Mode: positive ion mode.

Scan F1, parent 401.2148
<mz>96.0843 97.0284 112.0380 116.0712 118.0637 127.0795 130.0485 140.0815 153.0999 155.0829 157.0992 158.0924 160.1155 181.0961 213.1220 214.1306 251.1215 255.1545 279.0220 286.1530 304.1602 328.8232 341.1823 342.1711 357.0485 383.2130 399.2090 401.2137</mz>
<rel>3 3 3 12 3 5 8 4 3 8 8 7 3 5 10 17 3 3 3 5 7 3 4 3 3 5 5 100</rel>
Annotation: Fragments with one fitting formula: 158.0924 C6H12N3O2+, 140.0815 C6H10N3O+, 116.0712 C5H10NO2+. Formula: undetermined. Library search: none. Observed at 155 s.

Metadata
Instrument: maXis
Run type: pooled QC
Title: CalTech murine model autism study
